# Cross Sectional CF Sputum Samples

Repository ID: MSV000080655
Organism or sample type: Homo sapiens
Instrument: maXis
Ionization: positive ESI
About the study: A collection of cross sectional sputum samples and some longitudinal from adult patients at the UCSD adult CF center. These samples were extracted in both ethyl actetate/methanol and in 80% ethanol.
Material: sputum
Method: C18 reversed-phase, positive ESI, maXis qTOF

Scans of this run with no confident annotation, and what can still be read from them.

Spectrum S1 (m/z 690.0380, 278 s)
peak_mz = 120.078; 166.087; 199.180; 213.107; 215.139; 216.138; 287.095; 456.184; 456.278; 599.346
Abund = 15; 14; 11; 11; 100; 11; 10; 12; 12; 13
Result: No annotation.

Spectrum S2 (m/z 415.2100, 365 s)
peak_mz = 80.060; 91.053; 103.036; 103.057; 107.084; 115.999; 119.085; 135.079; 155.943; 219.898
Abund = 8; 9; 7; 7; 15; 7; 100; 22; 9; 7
ion = -; C7H7+; -; -; -; -; C9H11+; -; -; -
Result: C24H31O6+; most likely C24H30O6 as [M+H]+. No structure assigned.
Chance of each structure: COCC(Cc1ccc(OC)c(OC)c1)C(COC)Cc1cc(OC)c2c(c1)OCO2 as [M+H-H2O]+, p=13% | Dimethyldibenzylidene sorbitol, Cc1ccc(C2OC3COC(c4ccc(C)c(C)c4)OC3C(C(O)CO)O2)cc1C as [M+H]+, p=4% | not listed, p=83%

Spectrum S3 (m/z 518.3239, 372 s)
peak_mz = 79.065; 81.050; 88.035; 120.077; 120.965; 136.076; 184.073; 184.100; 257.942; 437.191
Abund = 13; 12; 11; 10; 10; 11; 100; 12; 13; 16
ion = -; -; -; -; -; C8H10NO+; -; -; -; -
Result: Tentatively the lipid LPC 18:3 (C26H48NO7P, [M+H]+).

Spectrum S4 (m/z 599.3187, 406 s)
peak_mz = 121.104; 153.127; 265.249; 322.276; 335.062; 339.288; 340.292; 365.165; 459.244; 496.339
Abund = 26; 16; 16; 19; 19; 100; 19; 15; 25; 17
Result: No annotation.

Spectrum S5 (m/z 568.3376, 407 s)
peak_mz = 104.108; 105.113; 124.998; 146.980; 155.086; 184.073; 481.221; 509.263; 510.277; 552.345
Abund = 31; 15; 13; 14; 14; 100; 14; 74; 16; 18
ion = C5H14NO+; -; -; -; C12H11+; -; -; C27H42O7P+; C27H43O7P+•; -
Result: Tentatively the lipid LPC 22:6 (C30H50NO7P, [M+H]+).

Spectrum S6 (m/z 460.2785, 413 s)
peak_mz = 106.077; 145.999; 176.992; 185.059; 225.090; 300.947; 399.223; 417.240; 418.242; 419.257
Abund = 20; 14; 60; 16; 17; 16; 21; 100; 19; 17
ion = -; C4H5NO3P+; C3H7NaO5P+; -; -; -; -; C19H39NaO6P+; -; C21H40O6P+
Result: Probably LPE O-16:1, C21H44NO6P, as [M+Na]+.

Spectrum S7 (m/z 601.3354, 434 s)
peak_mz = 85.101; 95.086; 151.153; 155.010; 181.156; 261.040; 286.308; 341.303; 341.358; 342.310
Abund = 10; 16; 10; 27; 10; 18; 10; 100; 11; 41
ion = C6H13+; C7H11+; -; C3H8O5P+; -; C13H9O6+; -; C21H41O3+; -; -
Result: Tentatively the lipid LPI 18:0 (C27H53O12P, [M+H]+).

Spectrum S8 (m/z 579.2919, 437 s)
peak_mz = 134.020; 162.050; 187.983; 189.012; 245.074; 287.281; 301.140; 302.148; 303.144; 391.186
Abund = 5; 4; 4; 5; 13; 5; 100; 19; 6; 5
ion = -; -; -; -; -; -; C16H22NaO4+; C16H23NaO4+•; C14H23O7+; C23H28NaO4+
Result: Best ion formula, uncertain: C32H44NaO8+.

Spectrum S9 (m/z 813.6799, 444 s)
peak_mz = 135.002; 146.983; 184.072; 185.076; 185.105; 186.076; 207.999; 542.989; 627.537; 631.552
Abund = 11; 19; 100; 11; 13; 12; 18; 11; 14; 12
ion = -; C4H4O4P+; -; -; C5H18N2O3P+; -; C5H7NO6P+; -; -; C36H76N2O4P+
Result: Tentatively the lipid SM 42:2;O2 (C47H93N2O6P, [M+H]+). A better scan would help confirm this.

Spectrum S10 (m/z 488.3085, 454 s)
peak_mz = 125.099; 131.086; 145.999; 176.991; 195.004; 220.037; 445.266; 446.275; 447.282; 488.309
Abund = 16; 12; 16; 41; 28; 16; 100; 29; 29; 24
ion = -; C10H11+; -; -; C3H9NaO6P+; -; C21H43NaO6P+; -; C21H45NaO6P+; C23H48NNaO6P+ precursor
Result: Tentatively the lipid LPE O-18:1 (C23H48NO6P, [M+Na]+).

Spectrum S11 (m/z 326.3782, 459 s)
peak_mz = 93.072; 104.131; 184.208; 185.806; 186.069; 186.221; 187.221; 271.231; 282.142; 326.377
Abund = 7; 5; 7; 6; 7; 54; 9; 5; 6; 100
ion = -; -; -; -; -; C12H28N+; -; -; -; C22H48N+ precursor
Result: C22H48N+; most likely C22H48N as [M]+. No structure assigned. Likely class: Organonitrogen compounds.
Chance of each structure for C22H48N [M]+: Didecyl-dimethylammonium, CCCCCCCCCC[N+](C)(C)CCCCCCCCCC, p=30% | not listed, p=70%

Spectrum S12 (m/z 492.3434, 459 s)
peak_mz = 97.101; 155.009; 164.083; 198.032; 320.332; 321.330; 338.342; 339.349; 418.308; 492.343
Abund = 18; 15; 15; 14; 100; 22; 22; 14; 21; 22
ion = C7H13+; C3H8O5P+; -; C8H9NO3P+; C22H42N+; -; C22H44NO+; -; C22H45NO4P+; C25H51NO6P+ precursor
Result: Best ion formula, uncertain: C25H51NO6P+.

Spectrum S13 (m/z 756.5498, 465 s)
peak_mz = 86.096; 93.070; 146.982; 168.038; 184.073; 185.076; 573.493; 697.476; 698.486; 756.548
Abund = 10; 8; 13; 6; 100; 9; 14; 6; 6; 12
ion = C5H12N+; C7H9+; -; -; -; -; -; C39H70O8P+; -; C42H79NO8P+ precursor
Result: C42H79NO8P+; most likely C42H78NO8P as [M+H]+. No structure assigned. Likely class: Glycerophospholipids.

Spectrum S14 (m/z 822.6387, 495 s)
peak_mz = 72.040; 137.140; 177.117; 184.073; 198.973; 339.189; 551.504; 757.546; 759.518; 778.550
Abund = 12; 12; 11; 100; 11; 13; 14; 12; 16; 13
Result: Best ion formula, uncertain: C48H89NO7P+.

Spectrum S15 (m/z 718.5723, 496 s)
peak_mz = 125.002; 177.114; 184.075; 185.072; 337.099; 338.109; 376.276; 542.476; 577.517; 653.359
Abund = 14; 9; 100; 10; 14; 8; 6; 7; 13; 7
ion = -; -; -; -; -; -; -; -; C37H69O4+; -
Result: Probably PC O-32:1, C40H80NO7P, as [M+H]+.

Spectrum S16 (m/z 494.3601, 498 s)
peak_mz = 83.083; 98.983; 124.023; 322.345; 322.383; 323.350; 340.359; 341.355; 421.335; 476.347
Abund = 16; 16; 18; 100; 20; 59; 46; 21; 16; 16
ion = -; H4O4P+; -; C22H44N+; -; -; C22H46NO+; -; -; C25H51NO5P+
Result: Probably LPE O-20:1, C25H52NO6P, as [M+H]+.

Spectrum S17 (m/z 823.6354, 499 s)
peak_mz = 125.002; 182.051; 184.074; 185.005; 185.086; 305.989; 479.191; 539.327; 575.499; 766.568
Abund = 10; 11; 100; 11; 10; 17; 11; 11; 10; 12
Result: Tentatively the lipid PC O-40:5 (C48H88NO7P, [M+H]+). The selected precursor is its M+1 isotope peak.

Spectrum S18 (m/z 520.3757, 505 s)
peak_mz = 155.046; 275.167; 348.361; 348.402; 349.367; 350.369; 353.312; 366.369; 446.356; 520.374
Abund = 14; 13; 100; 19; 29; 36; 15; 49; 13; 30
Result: Best ion formula, uncertain: C27H55NO6P+.

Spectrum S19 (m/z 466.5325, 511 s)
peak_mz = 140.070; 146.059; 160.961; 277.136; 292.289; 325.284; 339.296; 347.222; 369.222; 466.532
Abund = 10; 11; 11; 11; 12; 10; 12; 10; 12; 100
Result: Best ion formula, uncertain: C32H68N+. A better scan would help confirm this.

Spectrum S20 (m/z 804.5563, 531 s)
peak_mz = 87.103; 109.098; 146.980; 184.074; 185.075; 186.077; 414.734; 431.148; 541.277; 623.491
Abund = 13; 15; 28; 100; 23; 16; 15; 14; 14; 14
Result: Best ion formula, uncertain: C46H79NO8P+.

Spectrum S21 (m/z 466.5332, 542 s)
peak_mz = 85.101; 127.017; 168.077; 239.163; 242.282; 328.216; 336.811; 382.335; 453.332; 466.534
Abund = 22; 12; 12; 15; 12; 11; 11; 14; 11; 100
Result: Best ion formula, uncertain: C32H68N+.

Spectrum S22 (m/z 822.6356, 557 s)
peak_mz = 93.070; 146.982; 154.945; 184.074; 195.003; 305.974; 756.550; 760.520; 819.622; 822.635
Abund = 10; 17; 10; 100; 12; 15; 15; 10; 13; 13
ion = C7H9+; -; -; -; -; -; -; -; -; C48H89NO7P+ precursor
Result: Probably PC O-40:5, C48H88NO7P, as [M+H]+.

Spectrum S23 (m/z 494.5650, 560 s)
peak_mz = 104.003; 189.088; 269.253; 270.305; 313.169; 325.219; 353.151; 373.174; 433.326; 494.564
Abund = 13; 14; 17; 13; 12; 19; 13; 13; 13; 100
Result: Best ion formula, uncertain: C34H72N+. Some main peaks are unassigned, so the spectrum may be mixed.

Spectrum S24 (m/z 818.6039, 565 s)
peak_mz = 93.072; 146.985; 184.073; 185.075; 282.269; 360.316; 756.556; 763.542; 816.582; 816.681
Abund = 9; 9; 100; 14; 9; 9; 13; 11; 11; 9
ion = -; C4H4O4P+; -; -; -; -; -; -; -; -
Result: Probably PC O-40:7, C48H84NO7P, as [M+H]+.

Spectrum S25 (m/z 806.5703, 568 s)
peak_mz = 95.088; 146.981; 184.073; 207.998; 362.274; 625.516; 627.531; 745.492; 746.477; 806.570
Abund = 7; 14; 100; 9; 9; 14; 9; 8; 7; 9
ion = -; -; -; -; -; -; C41H71O4+; -; -; C46H81NO8P+ precursor
Result: Probably PC 38:6, C46H80NO8P, as [M+H]+.

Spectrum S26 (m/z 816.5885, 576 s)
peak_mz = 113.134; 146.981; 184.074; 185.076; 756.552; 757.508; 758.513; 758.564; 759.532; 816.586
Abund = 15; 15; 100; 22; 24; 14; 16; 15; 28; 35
ion = -; -; -; -; -; -; C44H73NO7P+; C46H79O6P+•; C45H76O7P+; C48H83NO7P+ precursor
Result: Tentatively the lipid PC O-40:7;O (C48H84NO8P, [M+H-H2O]+).

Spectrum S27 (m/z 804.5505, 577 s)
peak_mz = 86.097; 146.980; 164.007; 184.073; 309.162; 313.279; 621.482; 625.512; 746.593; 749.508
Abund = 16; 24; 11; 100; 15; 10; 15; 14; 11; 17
ion = C5H12N+; -; -; -; -; -; -; -; -; C43H74O8P+
Result: Best ion formula, uncertain: C46H79NO8P+. Likely class: Glycerophospholipids.

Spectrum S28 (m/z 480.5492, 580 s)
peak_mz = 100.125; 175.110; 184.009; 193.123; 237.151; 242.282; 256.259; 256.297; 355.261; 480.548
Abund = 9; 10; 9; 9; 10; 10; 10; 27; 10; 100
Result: The ion is C33H70N+.

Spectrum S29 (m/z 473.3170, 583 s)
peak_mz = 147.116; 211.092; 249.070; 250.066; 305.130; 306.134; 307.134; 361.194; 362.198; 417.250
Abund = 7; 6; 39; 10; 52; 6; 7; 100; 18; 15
ion = C11H15+; -; -; -; C17H22O3P+; -; -; C21H30O3P+; -; -
Result: C29H46O3P+; most likely C29H45O3P as [M+H]+. No structure assigned.
Chance of each structure for C29H45O3P [M+H]+: CC(C)(C)c1ccc(OP(C)(=O)Oc2ccc(C(C)(C)C)cc2C(C)(C)C)c(C(C)(C)C)c1, p=25% | bis(2,4-ditert-butylphenyl) methyl phosphite, COP(Oc1ccc(C(C)(C)C)cc1C(C)(C)C)Oc1ccc(C(C)(C)C)cc1C(C)(C)C, p=14% | Cc1cc(C(C)(C)C)c(OP(O)Oc2ccc(C(C)(C)C)cc2C(C)(C)C)c(C(C)(C)C)c1, p=11% | not listed, p=50%

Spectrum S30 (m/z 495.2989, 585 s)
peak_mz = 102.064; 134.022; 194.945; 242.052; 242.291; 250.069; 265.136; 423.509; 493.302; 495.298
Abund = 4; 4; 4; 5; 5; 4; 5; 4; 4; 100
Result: Best ion formula, uncertain: C31H40N2NaO2+. This ion alone may not settle the call.

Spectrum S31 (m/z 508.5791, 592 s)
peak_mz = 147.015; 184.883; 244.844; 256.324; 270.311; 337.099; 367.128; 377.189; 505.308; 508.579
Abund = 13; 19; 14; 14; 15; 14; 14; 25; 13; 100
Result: Best ion formula, uncertain: C35H74N+. A better scan would help confirm this. Some main peaks are unassigned, so the spectrum may be mixed.

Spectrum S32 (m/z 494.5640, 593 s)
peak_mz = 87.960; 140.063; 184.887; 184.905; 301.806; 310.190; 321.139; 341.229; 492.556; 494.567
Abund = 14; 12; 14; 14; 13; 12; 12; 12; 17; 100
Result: Best ion formula, uncertain: C34H72N+. Some main peaks are unassigned, so the spectrum may be mixed.

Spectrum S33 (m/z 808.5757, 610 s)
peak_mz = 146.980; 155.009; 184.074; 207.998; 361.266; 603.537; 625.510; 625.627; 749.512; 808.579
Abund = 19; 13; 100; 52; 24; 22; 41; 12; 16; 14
ion = -; -; -; C3H8NNaO6P+; -; -; -; C42H82NaO+; C41H75NaO8P+; C44H84NNaO8P+ precursor
Result: Best ion formula, uncertain: C44H84NNaO8P+. A better scan would help confirm this.

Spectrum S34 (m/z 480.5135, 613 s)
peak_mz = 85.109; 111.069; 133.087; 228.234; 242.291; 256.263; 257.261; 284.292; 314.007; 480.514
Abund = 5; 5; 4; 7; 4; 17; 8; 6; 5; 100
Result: Best ion formula, uncertain: C32H66NO+.
